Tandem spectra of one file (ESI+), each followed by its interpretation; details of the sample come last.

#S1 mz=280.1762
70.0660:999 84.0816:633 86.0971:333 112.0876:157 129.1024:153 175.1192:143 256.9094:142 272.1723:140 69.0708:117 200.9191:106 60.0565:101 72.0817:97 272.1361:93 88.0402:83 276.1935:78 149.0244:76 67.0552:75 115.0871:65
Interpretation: Small ions: 115.0871 C5H11N2O+, 112.0876 C5H10N3+, 88.0402 C3H6NO2+, 86.0971 C5H12N+, 84.0816 C5H10N+, 72.0817 C4H10N+, 70.0660 C4H8N+, 69.0708 C5H9+, 67.0552 C5H7+. Ranked ion formulas (unconfirmed): C12H26NO6+, score 0.22. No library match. Retention time: 2.0 min.

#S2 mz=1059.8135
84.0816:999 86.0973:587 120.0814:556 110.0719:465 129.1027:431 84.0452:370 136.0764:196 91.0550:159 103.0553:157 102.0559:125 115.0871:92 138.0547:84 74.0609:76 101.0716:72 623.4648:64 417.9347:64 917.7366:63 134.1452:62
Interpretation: Small ions: 136.0764 C8H10NO+, 120.0814 C8H10N+, 115.0871 C5H11N2O+, 110.0719 C5H8N3+, 103.0553 C8H7+, 102.0559 C4H8NO2+, 101.0716 C4H9N2O+, 91.0550 C7H7+, 86.0973 C5H12N+, 84.0816 C5H10N+, 84.0452 C4H6NO+, 74.0609 C3H8NO+. No formula scored well. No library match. Retention time: 6.0 min.

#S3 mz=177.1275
149.0238:999 177.1279:290[C12H17O+ (precursor)] 117.0704:212[C9H9+] 93.0706:192[C7H9+] 91.0549:161[C7H7+] 79.0550:156[C6H7+] 131.0860:132[C10H11+] 107.0861:129[C8H11+] 67.0551:121[C5H7+] 159.1173:118[C12H15+] 133.1017:114[C10H13+] 121.0290:112 105.0705:108[C8H9+] 81.0706:98[C6H9+] 81.0343:75[C5H5O+] 149.1330:71[C11H17+] 107.0497:65[C7H7O+] 121.1016:63[C9H13+]
Interpretation: Ion formula C12H17O+; adduct and structure open. Retention time: 2.8 min.

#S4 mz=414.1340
70.0660:999[C4H8N+] 107.0498:554[C7H7O+] 179.0491:467[C5H11N2O3S+] 76.0224:423[C2H6NS+] 84.0816:329[C5H10N+] 86.0971:277[C5H12N+] 84.0451:231[C4H6NO+] 162.0222:191 102.0557:175[C4H8NO2+] 187.1087:170[C8H15N2O3+] 129.1028:165[C6H13N2O+] 308.0924:151[C10H18N3O6S+] 72.0817:150[C4H10N+] 130.0503:107[C5H8NO3+] 110.0719:102[C5H8N3+] 60.0452:98[C2H6NO+] 116.0172:86[C4H6NOS+] 136.0625:82
Interpretation: Likely S-(4-Hydroxybenzyl)glutathione, NC(CCC(=O)NC(CSCc1ccc(O)cc1)C(=O)NCC(=O)O)C(=O)O or a close isomer (C17H23N3O7S, [M+H]+). Retention time: 2.1 min.
Possible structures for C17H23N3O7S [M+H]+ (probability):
- 0.11 O=C(O)CNC(=O)C(CS)NC(=O)CCC(NCc1ccccc1O)C(=O)O
- 0.08 S-(4-Hydroxybenzyl)glutathione, NC(CCC(=O)NC(CSCc1ccc(O)cc1)C(=O)NCC(=O)O)C(=O)O
- 0.04 NC(CCC(=O)NC(CSCc1ccccc1O)C(=O)NCC(=O)O)C(=O)O
- 0.77 other

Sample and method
Organism: Mus musculus
MS platform: Q Exactive Plus
Method: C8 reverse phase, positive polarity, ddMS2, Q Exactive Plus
Latitude and longitude as deposited: 35.19 N, 97.44 W
Material: lung tissue
Health: influenza
Treatment: influenza A virus infection
Extract: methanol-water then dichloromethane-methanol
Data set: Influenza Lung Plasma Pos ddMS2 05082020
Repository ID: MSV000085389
